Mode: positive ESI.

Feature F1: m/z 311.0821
  92.049 : 0.072 C6H6N+
  108.045 : 0.329 C6H6NO+
  109.049 : 0.050
  127.051 : 0.072 C5H7N2O2+ (C7H8N2O2S lost)
  141.054 : 0.086 C7H9O3+ (C5H6N4OS lost)
  154.061 : 0.143 C6H8N3O2+ (C6H7NO2S lost)
  155.066 : 0.087
  156.012 : 0.383 C6H6NO2S+ (C6H9N3O2 lost)
  156.078 : 1.000 C6H10N3O2+ (C6H5NO2S lost)
  157.014 : 0.059
  157.081 : 0.082
  173.060 : 0.085
  218.023 : 0.118 C6H8N3O4S+ (C6H7N lost)
  230.080 : 0.076
  245.105 : 0.104 C12H13N4O2+ (H2O2S lost)
  311.082 : 0.118 C12H15N4O4S+ precursor
-> [M+H]+ of C12H14N4O4S, probably Sulfadimethoxine, COc1cc(NS(=O)(=O)c2ccc(N)cc2)nc(OC)n1. Class: Benzene and substituted derivatives. (p = 0.79). RT = 261 s.
Ranked candidates for C12H14N4O4S [M+H]+: Sulfadimethoxine, COc1cc(NS(=O)(=O)c2ccc(N)cc2)nc(OC)n1: 0.79 | sulphamoprine, COc1cc(OC)nc(NS(=O)(=O)c2ccc(N)cc2)n1: 0.09 | Sulfadoxine, COc1ncnc(NS(=O)(=O)c2ccc(N)cc2)c1OC: 0.05 | not listed: 0.07

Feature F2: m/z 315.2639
  137.133 : 0.036
  155.144 : 0.111 C10H19O+ (C7H16N2O2 lost)
  156.147 : 0.040
  212.201 : 1.000 C13H26NO+ (C4H9NO2 lost)
  213.205 : 0.156
-> Tentatively 2-[3-(decanoylamino)propyl-dimethylazaniumyl]acetate, CCCCCCCCCC(=O)NCCC[N+](C)(C)CC(=O)[O-] (C17H34N2O3, [M+H]+). (p = 0.54). RT = 304 s.
Ranked candidates for C17H34N2O3 [M+H]+: 2-[3-(decanoylamino)propyl-dimethylazaniumyl]acetate, CCCCCCCCCC(=O)NCCC[N+](C)(C)CC(=O)[O-]: 0.54 | not listed: 0.46

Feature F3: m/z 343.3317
  255.231 : 0.054 C16H31O2+ (C4H12N2 lost)
  282.279 : 1.000 C18H36NO+ (C2H7NO lost)
  283.282 : 0.193
  326.303 : 0.126 C20H40NO2+ (NH3 lost)
  327.308 : 0.038
  343.330 : 0.035 C20H43N2O2+ precursor
-> C20H43N2O2+; most likely C20H42N2O2 as [M+H]+. No structure assigned. (p = 0.99). RT = 423 s.
Ranked candidates for C20H42N2O2 [M+H]+: N-[2-(2-hydroxyethylamino)ethyl]hexadecanamide, CCCCCCCCCCCCCCCC(=O)NCCNCCO: 0.30 | CCCCCCCCCCCCCCCC(=O)N(CCN)CCO (in silico): 0.09 | not listed: 0.61

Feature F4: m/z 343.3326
  255.232 : 0.055 C16H31O2+ (C4H12N2 lost)
  282.279 : 1.000 C18H36NO+ (C2H7NO lost)
  283.283 : 0.131
  326.306 : 0.108 C20H40NO2+ (NH3 lost)
  327.306 : 0.036
  343.330 : 0.045 C20H43N2O2+ precursor
-> C20H43N2O2+; most likely C20H42N2O2 as [M+H]+. No structure assigned. (p = 0.99). RT = 426 s.
Ranked candidates for C20H42N2O2 [M+H]+: N-[2-(2-hydroxyethylamino)ethyl]hexadecanamide, CCCCCCCCCCCCCCCC(=O)NCCNCCO: 0.30 | CCCCCCCCCCCCCCCC(=O)N(CCN)CCO (in silico): 0.09 | not listed: 0.61

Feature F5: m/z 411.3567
  124.077 : 0.164 C7H10NO+
  125.060 : 0.267 C7H9O2+
  142.088 : 0.061
  152.070 : 0.365 C8H10NO2+
  153.055 : 1.000 C8H9O3+
  154.058 : 0.137
  169.096 : 0.095 C8H13N2O2+
  170.082 : 0.957 C8H12NO3+
  171.086 : 0.075
  187.109 : 0.113 C8H15N2O3+
  264.271 : 0.041 C18H34N+ (C6H13NO3 lost)
  282.204 : 0.107 C16H28NO3+ (C8H19N lost)
  299.234 : 0.079 C16H31N2O3+ (C8H16 lost)
-> Tentative composition C24H47N2O3+. Another ion of the same compound would help confirm this. (p = 0.71). RT = 459 s

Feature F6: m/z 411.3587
  110.058 : 0.072
  124.077 : 0.196 C7H10NO+
  125.061 : 0.333 C7H9O2+
  126.060 : 0.070
  142.087 : 0.048 C7H12NO2+
  152.072 : 0.502 C8H10NO2+
  153.055 : 1.000 C8H9O3+
  154.059 : 0.135
  169.097 : 0.056 C8H13N2O2+
  170.082 : 0.878 C8H12NO3+
  171.084 : 0.090
  187.110 : 0.117
  281.227 : 0.075
  282.208 : 0.113 C16H28NO3+ (C8H19N lost)
  299.232 : 0.110 C16H31N2O3+ (C8H16 lost)
-> Tentative composition C24H47N2O3+. Another ion of the same compound would help confirm this. (p = 0.62). RT = 461 s

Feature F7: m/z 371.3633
  310.311 : 1.000 C20H40NO+ (C2H7NO lost)
  311.314 : 0.215
  312.319 : 0.032
  354.338 : 0.150 C22H44NO2+ (NH3 lost)
  355.336 : 0.030
  371.362 : 0.056 C22H47N2O2+ precursor
-> C22H47N2O2+; most likely C22H46N2O2 as [M+H]+. No structure assigned. (p = 0.99). RT = 464 s.
Ranked candidates for C22H46N2O2 [M+H]+: N-[2-(2-hydroxyethylamino)ethyl]octadecanamide, CCCCCCCCCCCCCCCCCC(=O)NCCNCCO: 0.30 | N-(2-aminoethyl)-N-(2-hydroxyethyl)octadecanamide, CCCCCCCCCCCCCCCCCC(=O)N(CCN)CCO: 0.03 | not listed: 0.67

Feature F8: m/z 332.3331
  91.055 : 0.170 C7H7+
  240.270 : 1.000 C16H34N+ (C7H8 lost)
  241.272 : 0.130
  332.332 : 0.882 C23H42N+ precursor
-> [M]+ of C23H42N; probably Benzyl-dimethyl-tetradecylammonium, CCCCCCCCCCCCCC[N+](C)(C)Cc1ccccc1 or a near isomer. Class: Benzene and substituted derivatives. A better scan would help confirm this. (p = 0.88). RT = 467 s.
Ranked candidates for C23H42N [M]+: Benzyl-dimethyl-tetradecylammonium, CCCCCCCCCCCCCC[N+](C)(C)Cc1ccccc1: 0.88 | not listed: 0.12

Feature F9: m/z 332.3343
  91.055 : 0.192 C7H7+
  240.269 : 1.000 C16H34N+ (C7H8 lost)
  241.272 : 0.121
  332.333 : 0.656 C23H42N+ precursor
-> [M]+ of C23H42N; probably Benzyl-dimethyl-tetradecylammonium, CCCCCCCCCCCCCC[N+](C)(C)Cc1ccccc1 or a near isomer. Class: Benzene and substituted derivatives. A better scan would help confirm this. (p = 0.88). RT = 470 s.
Ranked candidates for C23H42N [M]+: Benzyl-dimethyl-tetradecylammonium, CCCCCCCCCCCCCC[N+](C)(C)Cc1ccccc1: 0.88 | not listed: 0.12

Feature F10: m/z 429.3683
  310.310 : 1.000 C20H40NO+ (C4H9NO3 lost)
  311.313 : 0.316
-> [M+H]+ of C24H48N2O4; probably CCCCCCCCCCCCCCCCCC(=O)NCCN(CCO)CC(=O)O or a near isomer. Class: Carboxylic acids and derivatives. (p = 0.75). RT = 486 s.
Ranked candidates for C24H48N2O4 [M+H]+: CCCCCCCCCCCCCCCCCC(=O)NCCN(CCO)CC(=O)O: 0.75 | not listed: 0.25

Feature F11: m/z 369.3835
  324.326 : 1.000 C21H42NO+ (C2H7N lost)
  325.329 : 0.184
  326.332 : 0.033
  369.384 : 0.127 C23H49N2O+ precursor
-> [M+H]+ of C23H48N2O; probably Stearamidopropyl dimethylamine, CCCCCCCCCCCCCCCCCC(=O)NCCCN(C)C or a near isomer. Class: Fatty Acyls. (p = 0.80). RT = 487 s.
Ranked candidates for C23H48N2O [M+H]+: Stearamidopropyl dimethylamine, CCCCCCCCCCCCCCCCCC(=O)NCCCN(C)C: 0.80 | not listed: 0.20

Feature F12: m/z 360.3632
  91.055 : 0.096 C7H7+
  268.301 : 0.765 C18H38N+ (C7H8 lost)
  269.304 : 0.130
  360.363 : 1.000 C25H46N+ precursor
-> [M]+ of C25H46N; probably Cetalkonium, CCCCCCCCCCCCCCCC[N+](C)(C)Cc1ccccc1 or a near isomer. (p = 0.83). RT = 509 s.
Ranked candidates for C25H46N [M]+: Cetalkonium, CCCCCCCCCCCCCCCC[N+](C)(C)Cc1ccccc1: 0.83 | not listed: 0.17

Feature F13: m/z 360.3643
  91.055 : 0.138 C7H7+
  268.301 : 1.000 C18H38N+ (C7H8 lost)
  269.304 : 0.150
  360.364 : 0.861 C25H46N+ precursor
-> [M]+ of C25H46N; probably Cetalkonium, CCCCCCCCCCCCCCCC[N+](C)(C)Cc1ccccc1 or a near isomer. (p = 0.83). RT = 512 s.
Ranked candidates for C25H46N [M]+: Cetalkonium, CCCCCCCCCCCCCCCC[N+](C)(C)Cc1ccccc1: 0.83 | not listed: 0.17

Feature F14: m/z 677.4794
  133.088 : 0.012
  191.131 : 0.009
  283.264 : 0.010 C18H35O2+
  457.342 : 0.007
  677.479 : 1.000 C34H70NaO11+ precursor
-> Tentatively CCCCCCCCCCCCCCOCCOCCOCCOCCOCCOCCOCCOCCOCCOCCO or a related isomer (C34H70O11, [M+Na]+). Class: Organooxygen compounds. Another ion of the same compound would help confirm this. (p = 0.51). RT = 559 s

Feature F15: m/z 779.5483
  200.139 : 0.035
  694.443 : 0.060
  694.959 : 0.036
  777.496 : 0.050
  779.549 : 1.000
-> Tentatively CCCCCCCCCCCCCCCOCCOCCOCCOCCOCCOCCOCCOCCOCCOCCOCCOCCO or a related isomer (C39H80O13, [M+Na]+). Class: Organooxygen compounds. Another ion of the same compound would help confirm this. (p = 0.69). RT = 584 s

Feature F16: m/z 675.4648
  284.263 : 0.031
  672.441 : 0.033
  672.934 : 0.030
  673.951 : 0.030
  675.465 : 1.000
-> Composition C34H68NaO11+; not identified further. Another ion of the same compound would help confirm this. RT = 589 s

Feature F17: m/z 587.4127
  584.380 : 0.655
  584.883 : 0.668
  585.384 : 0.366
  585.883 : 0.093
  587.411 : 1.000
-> Composition C30H60NaO9+; not identified further. Another ion of the same compound would help confirm this. Much of the strong signal is not assigned to this ion. RT = 594 s

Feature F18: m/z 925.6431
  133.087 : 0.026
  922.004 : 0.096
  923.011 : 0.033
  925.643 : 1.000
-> Tentative composition C46H94NaO16+. Another ion of the same compound would help confirm this. RT = 603 s

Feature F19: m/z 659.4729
  133.086 : 0.060
  144.077 : 0.060
  177.114 : 0.033
  289.158 : 0.023
  311.297 : 0.023 C20H39O2+
  312.298 : 0.044
  313.300 : 0.024
  377.215 : 0.030
  659.470 : 1.000 C34H68NaO10+ precursor
-> Tentatively CCCCCCCCCCCCCCCCCC(=O)OCCOCCOCCOCCOCCOCCOCCOCCO or a related isomer (C34H68O10, [M+Na]+). A better scan would help confirm this. (p = 0.59). RT = 643 s.
Ranked candidates for C34H68O10 [M+Na]+: CCCCCCCCCCCCCCCCCC(=O)OCCOCCOCCOCCOCCOCCOCCOCCO: 0.59 | not listed: 0.41

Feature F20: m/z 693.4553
  125.096 : 0.023 C8H13O+
  211.097 : 0.072 C11H15O4+
  227.128 : 0.035
  437.215 : 0.118 C21H34NaO8+
  438.215 : 0.043
  483.366 : 0.034
  505.349 : 0.175
  506.354 : 0.059
  691.450 : 0.032
  691.595 : 0.017
  693.454 : 1.000
-> Tentative composition C37H66NaO10+. RT = 649 s

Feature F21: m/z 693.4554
  189.111 : 0.056 C9H17O4+
  211.095 : 0.076
  227.125 : 0.102
  437.218 : 0.140 C21H34NaO8+
  438.214 : 0.044
  505.349 : 0.196
  506.352 : 0.040
  691.588 : 0.045
  693.455 : 1.000 C37H66NaO10+ precursor
-> Tentative composition C37H66NaO10+. RT = 651 s

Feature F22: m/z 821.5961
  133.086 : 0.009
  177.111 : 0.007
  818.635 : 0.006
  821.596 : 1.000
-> Tentative composition C42H86NaO13+. (p = 0.61). RT = 662 s.
Ranked candidates for C42H86O13 [M+Na]+: CCCCCCCCCCCCCCCCCCOCCOCCOCCOCCOCCOCCOCCOCCOCCOCCOCCOCCO: 0.14 | CCCCCCCCCCCCOCC(C)OCC(C)OCC(C)OCC(C)OCC(C)OCC(C)OCCOCCOCCOCCOCCOCCO: 0.08 | CCCCCCCCCCCCCCCCOCCOCCOCCOCCOCCOCCOCCOCCOCCOCCOCCOCCOCC: 0.03 | not listed: 0.75

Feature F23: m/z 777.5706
  117.090 : 0.010 C6H13O2+
  175.136 : 0.010
  177.117 : 0.008
  233.177 : 0.008 C12H25O4+
  255.151 : 0.006
  313.199 : 0.006
  389.249 : 0.016
  447.292 : 0.022 C21H44NaO8+
  448.296 : 0.008
  505.332 : 0.027 C24H50NaO9+
  563.380 : 0.019 C27H56NaO10+
  621.419 : 0.011 C30H62NaO11+ (C10H20O lost)
  622.418 : 0.007
  679.460 : 0.012 C33H68NaO12+ (C7H14 lost)
  737.503 : 0.009
  738.492 : 0.005
  777.570 : 1.000 C40H82NaO12+ precursor
-> Tentatively CCCCCCCCCCCCCCCCCCOCCOCCOCCOCCOCCOCCOCCOCCOCCOCCOCCO or a related isomer (C40H82O12, [M+Na]+). Another ion of the same compound would help confirm this. (p = 0.51). RT = 665 s

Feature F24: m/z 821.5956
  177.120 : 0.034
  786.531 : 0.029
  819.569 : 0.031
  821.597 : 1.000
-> Tentative composition C42H86NaO13+. A better scan would help confirm this. RT = 666 s

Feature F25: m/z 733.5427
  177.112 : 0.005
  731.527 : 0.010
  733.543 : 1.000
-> Tentative composition C38H78NaO11+. A better scan would help confirm this. RT = 666 s

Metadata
Species named by the depositors: Homo sapiens
Instrument: maXis
Run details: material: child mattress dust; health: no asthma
Data set: Mattress Dust
